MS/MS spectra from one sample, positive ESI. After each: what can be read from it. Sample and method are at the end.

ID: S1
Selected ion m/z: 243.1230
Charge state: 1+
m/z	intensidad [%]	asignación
53.9983	24
55.9637	22
57.9160	29
71.0589	23
74.1059	24
97.0654	100	C6H9O+
115.0759	59	C6H11O2+
123.0808	34	C8H11O+
137.0956	52
165.0897	37
183.1019	32	C10H15O3+
END
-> Best ion formula, uncertain: C12H19O5+. The spectrum may be mixed. It comes off at 4.4 min. Collision energy 30.
Structure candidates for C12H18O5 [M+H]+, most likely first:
- CC(=O)OC1C(=O)CC2OC(C)(C)OCC21C, p=0.27
- not listed, p=0.73

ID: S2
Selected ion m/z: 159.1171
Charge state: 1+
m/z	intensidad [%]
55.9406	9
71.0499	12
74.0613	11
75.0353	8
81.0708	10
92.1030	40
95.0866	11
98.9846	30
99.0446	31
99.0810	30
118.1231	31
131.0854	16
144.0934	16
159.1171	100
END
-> Best ion formula, uncertain: C12H15+. The call may need more than this one scan. Much of the strong signal is not assigned to this ion. The spectrum may be mixed. It comes off at 4.4 min. Collision energy 30.

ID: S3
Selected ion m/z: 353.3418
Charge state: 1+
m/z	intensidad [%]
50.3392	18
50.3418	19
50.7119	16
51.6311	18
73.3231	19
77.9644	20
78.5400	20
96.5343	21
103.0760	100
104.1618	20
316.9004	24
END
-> Best ion formula, uncertain: C23H45O2+. This scan alone may not settle the call. Much of the strong signal is not assigned to this ion. The spectrum may be mixed. It comes off at 4.4 min. Collision energy 30.

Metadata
Species: Homo sapiens
Acquired on: Thermo Q Exactive Orbitrap
Sample metadata: method: positive ion mode, C18 reversed phase; strain: A375; extract: methanol; material: melanoma cells; chromatography: Reversed phase; Phenomenex Kinetex C18 (30 x 2.1mm,1.7 um)
Title: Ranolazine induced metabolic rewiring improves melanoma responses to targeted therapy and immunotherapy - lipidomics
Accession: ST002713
